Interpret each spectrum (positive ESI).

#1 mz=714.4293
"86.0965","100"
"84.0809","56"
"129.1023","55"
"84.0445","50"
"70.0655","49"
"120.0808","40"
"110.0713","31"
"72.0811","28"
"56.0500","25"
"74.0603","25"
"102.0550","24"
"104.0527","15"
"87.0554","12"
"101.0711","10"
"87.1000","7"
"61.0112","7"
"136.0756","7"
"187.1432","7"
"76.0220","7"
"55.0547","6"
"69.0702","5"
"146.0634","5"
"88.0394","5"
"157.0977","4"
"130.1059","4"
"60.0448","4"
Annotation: Low-mass fragments fit 129.1023 C6H13N2O+, 120.0808 C8H10N+, 110.0713 C5H8N3+, 102.0550 C4H8NO2+, 101.0711 C4H9N2O+, 87.0554 C3H7N2O+, 86.0965 C5H12N+, 84.0809 C5H10N+, 84.0445 C4H6NO+, 74.0603 C3H8NO+, 72.0811 C4H10N+, 70.0655 C4H8N+, 69.0702 C5H9+, 56.0500 C3H6N+, 55.0547 C4H7+. It comes off at 4.4 min.

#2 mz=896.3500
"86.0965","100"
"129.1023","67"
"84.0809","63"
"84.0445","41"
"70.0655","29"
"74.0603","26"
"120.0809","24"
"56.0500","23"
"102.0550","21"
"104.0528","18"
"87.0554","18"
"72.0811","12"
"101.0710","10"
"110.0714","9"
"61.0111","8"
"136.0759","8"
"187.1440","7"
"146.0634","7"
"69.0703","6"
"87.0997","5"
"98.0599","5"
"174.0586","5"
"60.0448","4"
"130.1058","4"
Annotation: Low-mass fragments fit 136.0759 C8H10NO+, 129.1023 C6H13N2O+, 120.0809 C8H10N+, 102.0550 C4H8NO2+, 101.0710 C4H9N2O+, 87.0554 C3H7N2O+, 86.0965 C5H12N+, 84.0809 C5H10N+, 84.0445 C4H6NO+, 74.0603 C3H8NO+, 72.0811 C4H10N+, 70.0655 C4H8N+, 69.0703 C5H9+, 56.0500 C3H6N+. It comes off at 4.0 min.

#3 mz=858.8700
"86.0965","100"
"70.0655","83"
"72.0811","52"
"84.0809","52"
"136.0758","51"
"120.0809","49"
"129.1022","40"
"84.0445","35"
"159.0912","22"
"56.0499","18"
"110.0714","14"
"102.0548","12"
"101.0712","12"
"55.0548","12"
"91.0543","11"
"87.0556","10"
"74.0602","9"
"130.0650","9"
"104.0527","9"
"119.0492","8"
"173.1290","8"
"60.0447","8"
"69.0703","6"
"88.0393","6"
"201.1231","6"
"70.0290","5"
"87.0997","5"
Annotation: Low-mass fragments fit 159.0912 C10H11N2+, 136.0758 C8H10NO+, 130.0650 C9H8N+, 120.0809 C8H10N+, 102.0548 C4H8NO2+, 101.0712 C4H9N2O+, 91.0543 C7H7+, 88.0393 C3H6NO2+, 87.0556 C3H7N2O+, 86.0965 C5H12N+, 84.0809 C5H10N+, 84.0445 C4H6NO+, 74.0602 C3H8NO+, 72.0811 C4H10N+, 70.0655 C4H8N+, 70.0290 C3H4NO+, 69.0703 C5H9+, 60.0447 C2H6NO+, 56.0499 C3H6N+, 55.0548 C4H7+. It comes off at 4.7 min.

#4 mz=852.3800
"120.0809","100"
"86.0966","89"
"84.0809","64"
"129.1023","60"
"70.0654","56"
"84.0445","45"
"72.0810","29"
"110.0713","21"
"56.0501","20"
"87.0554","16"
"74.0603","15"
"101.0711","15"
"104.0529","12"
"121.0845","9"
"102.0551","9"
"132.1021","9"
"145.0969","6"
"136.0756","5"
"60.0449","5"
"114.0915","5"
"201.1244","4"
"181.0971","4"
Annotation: Low-mass fragments fit 145.0969 C6H13N2O2+, 132.1021 C6H14NO2+, 129.1023 C6H13N2O+, 120.0809 C8H10N+, 110.0713 C5H8N3+, 102.0551 C4H8NO2+, 101.0711 C4H9N2O+, 87.0554 C3H7N2O+, 86.0966 C5H12N+, 84.0809 C5H10N+, 84.0445 C4H6NO+, 74.0603 C3H8NO+, 72.0810 C4H10N+, 70.0654 C4H8N+, 56.0501 C3H6N+. It comes off at 4.3 min.

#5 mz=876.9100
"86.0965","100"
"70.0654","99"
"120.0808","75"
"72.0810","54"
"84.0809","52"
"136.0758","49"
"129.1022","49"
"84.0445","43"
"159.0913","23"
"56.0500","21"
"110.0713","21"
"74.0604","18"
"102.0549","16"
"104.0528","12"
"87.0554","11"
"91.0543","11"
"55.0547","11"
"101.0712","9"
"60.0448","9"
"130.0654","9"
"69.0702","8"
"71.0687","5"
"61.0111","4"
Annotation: Low-mass fragments fit 159.0913 C10H11N2+, 136.0758 C8H10NO+, 130.0654 C9H8N+, 120.0808 C8H10N+, 110.0713 C5H8N3+, 102.0549 C4H8NO2+, 101.0712 C4H9N2O+, 91.0543 C7H7+, 87.0554 C3H7N2O+, 86.0965 C5H12N+, 84.0809 C5H10N+, 84.0445 C4H6NO+, 74.0604 C3H8NO+, 72.0810 C4H10N+, 70.0654 C4H8N+, 69.0702 C5H9+, 60.0448 C2H6NO+, 56.0500 C3H6N+, 55.0547 C4H7+. It comes off at 5.1 min.

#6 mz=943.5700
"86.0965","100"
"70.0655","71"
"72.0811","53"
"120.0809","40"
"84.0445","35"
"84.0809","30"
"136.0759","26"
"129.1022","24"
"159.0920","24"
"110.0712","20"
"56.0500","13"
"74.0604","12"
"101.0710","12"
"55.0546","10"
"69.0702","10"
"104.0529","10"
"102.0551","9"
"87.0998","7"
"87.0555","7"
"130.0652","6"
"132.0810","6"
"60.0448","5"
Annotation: Low-mass fragments fit 159.0920 C10H11N2+, 136.0759 C8H10NO+, 132.0810 C9H10N+, 130.0652 C9H8N+, 120.0809 C8H10N+, 110.0712 C5H8N3+, 102.0551 C4H8NO2+, 101.0710 C4H9N2O+, 87.0555 C3H7N2O+, 86.0965 C5H12N+, 84.0809 C5H10N+, 84.0445 C4H6NO+, 74.0604 C3H8NO+, 72.0811 C4H10N+, 70.0655 C4H8N+, 69.0702 C5H9+, 60.0448 C2H6NO+, 56.0500 C3H6N+, 55.0546 C4H7+. It comes off at 4.8 min.

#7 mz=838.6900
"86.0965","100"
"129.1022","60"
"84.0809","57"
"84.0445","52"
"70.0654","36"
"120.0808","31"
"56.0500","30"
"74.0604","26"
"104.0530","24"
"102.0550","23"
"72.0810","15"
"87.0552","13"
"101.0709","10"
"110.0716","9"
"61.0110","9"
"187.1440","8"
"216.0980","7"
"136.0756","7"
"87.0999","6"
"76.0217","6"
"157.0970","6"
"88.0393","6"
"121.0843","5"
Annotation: Low-mass fragments fit 120.0808 C8H10N+, 102.0550 C4H8NO2+, 101.0709 C4H9N2O+, 88.0393 C3H6NO2+, 87.0552 C3H7N2O+, 86.0965 C5H12N+, 84.0809 C5H10N+, 84.0445 C4H6NO+, 74.0604 C3H8NO+, 72.0810 C4H10N+, 70.0654 C4H8N+, 56.0500 C3H6N+. It comes off at 4.1 min.

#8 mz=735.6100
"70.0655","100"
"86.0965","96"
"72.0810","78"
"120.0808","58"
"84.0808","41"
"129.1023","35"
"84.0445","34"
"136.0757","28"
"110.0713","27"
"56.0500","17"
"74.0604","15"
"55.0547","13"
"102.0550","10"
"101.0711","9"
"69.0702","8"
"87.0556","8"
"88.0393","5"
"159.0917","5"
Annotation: Tentative formulas, best first: C40H83N2O9+, score 0.39. Low-mass fragments fit 129.1023 C6H13N2O+, 120.0808 C8H10N+, 110.0713 C5H8N3+, 102.0550 C4H8NO2+, 101.0711 C4H9N2O+, 87.0556 C3H7N2O+, 86.0965 C5H12N+, 84.0808 C5H10N+, 84.0445 C4H6NO+, 74.0604 C3H8NO+, 72.0810 C4H10N+, 70.0655 C4H8N+, 69.0702 C5H9+, 56.0500 C3H6N+, 55.0547 C4H7+. It comes off at 5.1 min.

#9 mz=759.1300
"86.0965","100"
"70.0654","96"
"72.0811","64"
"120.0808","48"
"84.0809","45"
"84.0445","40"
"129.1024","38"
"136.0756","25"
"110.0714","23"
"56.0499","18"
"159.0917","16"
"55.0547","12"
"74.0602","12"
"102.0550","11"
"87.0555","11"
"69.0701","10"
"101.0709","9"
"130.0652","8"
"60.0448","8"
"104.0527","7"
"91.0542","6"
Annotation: Low-mass fragments fit 159.0917 C10H11N2+, 130.0652 C9H8N+, 129.1024 C6H13N2O+, 120.0808 C8H10N+, 102.0550 C4H8NO2+, 101.0709 C4H9N2O+, 91.0542 C7H7+, 87.0555 C3H7N2O+, 86.0965 C5H12N+, 84.0809 C5H10N+, 84.0445 C4H6NO+, 74.0602 C3H8NO+, 72.0811 C4H10N+, 70.0654 C4H8N+, 69.0701 C5H9+, 60.0448 C2H6NO+, 56.0499 C3H6N+, 55.0547 C4H7+. It comes off at 4.9 min.

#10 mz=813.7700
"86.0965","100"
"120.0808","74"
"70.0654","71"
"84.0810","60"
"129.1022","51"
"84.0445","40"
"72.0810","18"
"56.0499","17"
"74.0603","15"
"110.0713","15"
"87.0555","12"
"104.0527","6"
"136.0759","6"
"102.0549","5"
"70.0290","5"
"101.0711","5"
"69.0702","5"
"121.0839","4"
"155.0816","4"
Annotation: Low-mass fragments fit 136.0759 C8H10NO+, 120.0808 C8H10N+, 110.0713 C5H8N3+, 102.0549 C4H8NO2+, 87.0555 C3H7N2O+, 86.0965 C5H12N+, 84.0810 C5H10N+, 84.0445 C4H6NO+, 74.0603 C3H8NO+, 72.0810 C4H10N+, 70.0654 C4H8N+, 56.0499 C3H6N+. It comes off at 4.3 min.

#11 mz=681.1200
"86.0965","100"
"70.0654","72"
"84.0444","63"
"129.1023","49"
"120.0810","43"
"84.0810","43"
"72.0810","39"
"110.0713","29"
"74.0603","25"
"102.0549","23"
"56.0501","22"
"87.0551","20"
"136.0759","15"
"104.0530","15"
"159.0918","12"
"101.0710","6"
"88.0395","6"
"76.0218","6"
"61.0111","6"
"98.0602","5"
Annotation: Low-mass fragments fit 159.0918 C10H11N2+, 136.0759 C8H10NO+, 120.0810 C8H10N+, 110.0713 C5H8N3+, 102.0549 C4H8NO2+, 101.0710 C4H9N2O+, 98.0602 C5H8NO+, 88.0395 C3H6NO2+, 87.0551 C3H7N2O+, 86.0965 C5H12N+, 84.0810 C5H10N+, 84.0444 C4H6NO+, 74.0603 C3H8NO+, 72.0810 C4H10N+, 70.0654 C4H8N+, 56.0501 C3H6N+. It comes off at 4.9 min.

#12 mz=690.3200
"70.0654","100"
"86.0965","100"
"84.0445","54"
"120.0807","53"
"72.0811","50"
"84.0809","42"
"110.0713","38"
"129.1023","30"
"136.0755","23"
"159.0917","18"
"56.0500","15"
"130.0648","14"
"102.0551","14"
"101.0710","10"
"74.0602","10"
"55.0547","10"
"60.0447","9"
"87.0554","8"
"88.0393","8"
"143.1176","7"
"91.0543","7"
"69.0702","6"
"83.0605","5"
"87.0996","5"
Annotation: Low-mass fragments fit 159.0917 C10H11N2+, 130.0648 C9H8N+, 129.1023 C6H13N2O+, 120.0807 C8H10N+, 110.0713 C5H8N3+, 102.0551 C4H8NO2+, 101.0710 C4H9N2O+, 91.0543 C7H7+, 88.0393 C3H6NO2+, 87.0554 C3H7N2O+, 86.0965 C5H12N+, 84.0809 C5H10N+, 84.0445 C4H6NO+, 83.0605 C4H7N2+, 74.0602 C3H8NO+, 72.0811 C4H10N+, 70.0654 C4H8N+, 69.0702 C5H9+, 60.0447 C2H6NO+, 56.0500 C3H6N+, 55.0547 C4H7+. It comes off at 4.6 min.

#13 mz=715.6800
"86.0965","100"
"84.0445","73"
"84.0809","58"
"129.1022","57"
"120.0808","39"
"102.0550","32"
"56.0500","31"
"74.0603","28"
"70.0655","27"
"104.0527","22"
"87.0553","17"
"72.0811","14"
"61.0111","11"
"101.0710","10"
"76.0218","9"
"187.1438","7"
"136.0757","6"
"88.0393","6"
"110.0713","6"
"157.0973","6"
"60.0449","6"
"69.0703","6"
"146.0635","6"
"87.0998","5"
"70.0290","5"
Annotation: Low-mass fragments fit 157.0973 C7H13N2O2+, 120.0808 C8H10N+, 110.0713 C5H8N3+, 102.0550 C4H8NO2+, 101.0710 C4H9N2O+, 88.0393 C3H6NO2+, 87.0553 C3H7N2O+, 86.0965 C5H12N+, 84.0809 C5H10N+, 84.0445 C4H6NO+, 74.0603 C3H8NO+, 72.0811 C4H10N+, 70.0655 C4H8N+, 69.0703 C5H9+, 60.0449 C2H6NO+, 56.0500 C3H6N+. It comes off at 4.3 min.

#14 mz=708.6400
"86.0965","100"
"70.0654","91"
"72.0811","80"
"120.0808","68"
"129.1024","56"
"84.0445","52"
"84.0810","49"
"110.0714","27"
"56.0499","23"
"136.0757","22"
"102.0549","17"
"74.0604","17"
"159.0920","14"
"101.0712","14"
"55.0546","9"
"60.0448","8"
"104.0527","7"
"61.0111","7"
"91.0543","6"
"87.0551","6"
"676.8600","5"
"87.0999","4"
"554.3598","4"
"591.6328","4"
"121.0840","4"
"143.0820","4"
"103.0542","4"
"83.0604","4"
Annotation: Tentative formulas, best first: C46H82N3O2+, score 0.39. Low-mass fragments fit 159.0920 C10H11N2+, 129.1024 C6H13N2O+, 120.0808 C8H10N+, 102.0549 C4H8NO2+, 101.0712 C4H9N2O+, 91.0543 C7H7+, 87.0551 C3H7N2O+, 86.0965 C5H12N+, 84.0810 C5H10N+, 84.0445 C4H6NO+, 74.0604 C3H8NO+, 72.0811 C4H10N+, 70.0654 C4H8N+, 60.0448 C2H6NO+, 56.0499 C3H6N+, 55.0546 C4H7+. It comes off at 5.1 min.

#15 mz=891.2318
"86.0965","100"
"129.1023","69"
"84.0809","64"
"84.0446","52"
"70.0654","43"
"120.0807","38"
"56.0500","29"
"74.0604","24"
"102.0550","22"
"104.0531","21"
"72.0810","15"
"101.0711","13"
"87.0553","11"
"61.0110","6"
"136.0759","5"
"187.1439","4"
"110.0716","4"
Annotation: Low-mass fragments fit 129.1023 C6H13N2O+, 120.0807 C8H10N+, 102.0550 C4H8NO2+, 101.0711 C4H9N2O+, 87.0553 C3H7N2O+, 86.0965 C5H12N+, 84.0809 C5H10N+, 84.0446 C4H6NO+, 74.0604 C3H8NO+, 72.0810 C4H10N+, 70.0654 C4H8N+, 56.0500 C3H6N+. It comes off at 4.1 min.

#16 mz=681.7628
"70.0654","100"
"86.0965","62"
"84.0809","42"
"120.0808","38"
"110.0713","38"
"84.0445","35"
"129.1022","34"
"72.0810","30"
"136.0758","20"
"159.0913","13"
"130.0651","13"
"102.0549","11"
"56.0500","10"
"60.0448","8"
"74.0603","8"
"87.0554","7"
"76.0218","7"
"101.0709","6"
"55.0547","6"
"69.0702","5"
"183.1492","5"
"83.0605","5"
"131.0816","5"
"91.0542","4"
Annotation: Low-mass fragments fit 159.0913 C10H11N2+, 136.0758 C8H10NO+, 130.0651 C9H8N+, 120.0808 C8H10N+, 110.0713 C5H8N3+, 102.0549 C4H8NO2+, 101.0709 C4H9N2O+, 87.0554 C3H7N2O+, 86.0965 C5H12N+, 84.0809 C5H10N+, 84.0445 C4H6NO+, 74.0603 C3H8NO+, 72.0810 C4H10N+, 70.0654 C4H8N+, 69.0702 C5H9+, 60.0448 C2H6NO+, 56.0500 C3H6N+, 55.0547 C4H7+. It comes off at 4.5 min.

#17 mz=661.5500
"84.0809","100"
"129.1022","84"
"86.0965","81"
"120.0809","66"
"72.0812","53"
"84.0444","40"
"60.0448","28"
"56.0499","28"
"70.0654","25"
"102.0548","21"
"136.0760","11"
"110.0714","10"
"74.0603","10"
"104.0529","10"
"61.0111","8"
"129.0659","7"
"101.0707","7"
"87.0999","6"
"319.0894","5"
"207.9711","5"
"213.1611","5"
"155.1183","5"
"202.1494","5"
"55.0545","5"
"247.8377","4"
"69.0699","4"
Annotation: Tentative formulas, best first: C40H73N2O5+, score 0.56. If C40H73N2O5+: fragments: 155.1183 C8H15N2O+, 136.0760 C8H10NO+, 129.1022 C6H13N2O+, 129.0659 C5H9N2O2+, 120.0809 C8H10N+, 102.0548 C4H8NO2+, 101.0707 C4H9N2O+, 86.0965 C5H12N+, 84.0809 C5H10N+, 84.0444 C4H6NO+, 74.0603 C3H8NO+, 72.0812 C4H10N+, 70.0654 C4H8N+, 69.0699 C5H9+, 60.0448 C2H6NO+, 56.0499 C3H6N+, 55.0545 C4H7+. It comes off at 4.3 min.

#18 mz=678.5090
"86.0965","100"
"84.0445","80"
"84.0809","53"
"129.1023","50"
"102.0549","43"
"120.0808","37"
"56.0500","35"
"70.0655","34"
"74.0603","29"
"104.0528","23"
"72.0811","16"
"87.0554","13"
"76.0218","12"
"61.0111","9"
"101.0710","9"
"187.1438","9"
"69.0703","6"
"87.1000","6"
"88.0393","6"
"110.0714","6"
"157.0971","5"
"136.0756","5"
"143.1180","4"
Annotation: Low-mass fragments fit 120.0808 C8H10N+, 102.0549 C4H8NO2+, 101.0710 C4H9N2O+, 88.0393 C3H6NO2+, 87.0554 C3H7N2O+, 86.0965 C5H12N+, 84.0809 C5H10N+, 84.0445 C4H6NO+, 74.0603 C3H8NO+, 72.0811 C4H10N+, 70.0655 C4H8N+, 69.0703 C5H9+, 56.0500 C3H6N+. It comes off at 4.0 min.

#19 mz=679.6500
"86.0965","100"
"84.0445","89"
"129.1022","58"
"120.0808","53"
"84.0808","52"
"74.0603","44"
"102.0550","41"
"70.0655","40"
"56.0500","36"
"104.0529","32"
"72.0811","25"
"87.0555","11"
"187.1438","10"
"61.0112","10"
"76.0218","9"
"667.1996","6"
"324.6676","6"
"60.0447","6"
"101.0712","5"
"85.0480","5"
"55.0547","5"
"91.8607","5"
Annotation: Tentative formulas, best first: C46H83N2O+, score 0.24. Low-mass fragments fit 120.0808 C8H10N+, 102.0550 C4H8NO2+, 101.0712 C4H9N2O+, 87.0555 C3H7N2O+, 86.0965 C5H12N+, 84.0808 C5H10N+, 84.0445 C4H6NO+, 74.0603 C3H8NO+, 72.0811 C4H10N+, 70.0655 C4H8N+, 60.0447 C2H6NO+, 56.0500 C3H6N+. It comes off at 4.3 min.

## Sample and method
Species: Mus musculus
MS platform: Q Exactive
Extract: methanol-water (1:1)
Method: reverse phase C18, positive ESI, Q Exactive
Title: ABX 3D Mouse Plates 1-16
Keywords: 3DMouse
